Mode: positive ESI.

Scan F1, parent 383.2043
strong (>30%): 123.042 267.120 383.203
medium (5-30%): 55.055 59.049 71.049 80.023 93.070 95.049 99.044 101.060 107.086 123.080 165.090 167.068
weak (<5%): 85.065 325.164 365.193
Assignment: Fragment formulas: 267.120 C12H20NaO5+, 167.068 C7H12NaO3+, 123.042 C5H8NaO2+. Ion formula probably C18H32NaO7+. Elutes at 3.7 min.

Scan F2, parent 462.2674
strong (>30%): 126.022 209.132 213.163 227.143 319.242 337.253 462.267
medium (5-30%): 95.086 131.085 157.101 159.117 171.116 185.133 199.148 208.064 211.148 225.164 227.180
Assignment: Ion formula probably C26H40NO4S+. Elutes at 3.7 min.

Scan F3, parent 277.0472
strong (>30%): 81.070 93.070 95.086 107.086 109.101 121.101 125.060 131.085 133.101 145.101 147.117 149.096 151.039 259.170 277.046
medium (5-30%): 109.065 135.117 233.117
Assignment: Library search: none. Formula candidates: C10H14O7P+ (77% of fragment height); C11H14ClO6+ (82% of fragment height). Top candidate: [M+H]+ of C10H13O7P. Assuming C10H14O7P+: peaks explained: 151.039 C8H7O3+, 109.101 C8H13+, 95.086 C7H11+, 93.070 C7H9+. Elutes at 3.7 min.

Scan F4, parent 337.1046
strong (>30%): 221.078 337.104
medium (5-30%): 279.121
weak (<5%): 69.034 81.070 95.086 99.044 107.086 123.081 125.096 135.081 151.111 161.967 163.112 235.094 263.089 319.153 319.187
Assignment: Ion formula probably C18H18NaO5+. This scan alone may not settle the call. Elutes at 3.6 min.

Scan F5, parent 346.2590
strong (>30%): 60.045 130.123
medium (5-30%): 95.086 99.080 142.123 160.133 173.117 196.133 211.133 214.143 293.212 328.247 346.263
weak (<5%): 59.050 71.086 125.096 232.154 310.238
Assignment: C18H36NO5+; most likely C18H35NO5 as [M+H]+. No structure assigned. This scan alone may not settle the call. Elutes at 3.7 min.

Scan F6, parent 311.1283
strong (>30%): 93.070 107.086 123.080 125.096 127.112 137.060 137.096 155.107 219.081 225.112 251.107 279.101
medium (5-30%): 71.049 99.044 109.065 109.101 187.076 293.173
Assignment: Composition C19H19O4+; not identified further. This scan alone may not settle the call. Elutes at 3.6 min.

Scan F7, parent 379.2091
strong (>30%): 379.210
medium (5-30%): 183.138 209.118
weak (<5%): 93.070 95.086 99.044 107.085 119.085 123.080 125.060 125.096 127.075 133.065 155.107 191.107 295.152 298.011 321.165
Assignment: Ion formula probably C19H32NaO6+. Another ion of the same compound would help confirm this. Elutes at 3.6 min.

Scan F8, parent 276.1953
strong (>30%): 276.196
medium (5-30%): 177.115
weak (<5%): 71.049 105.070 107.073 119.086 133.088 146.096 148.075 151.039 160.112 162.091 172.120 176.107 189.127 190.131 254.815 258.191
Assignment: Fragments: 162.091 C10H12NO+, 160.112 C11H14N+. Ion formula probably C17H26NO2+. Elutes at 3.7 min.

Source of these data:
Source given for the study: environmental samples
Instrument: Q Exactive
Method: C18 reversed-phase, positive mode, Q Exactive DDA
Project: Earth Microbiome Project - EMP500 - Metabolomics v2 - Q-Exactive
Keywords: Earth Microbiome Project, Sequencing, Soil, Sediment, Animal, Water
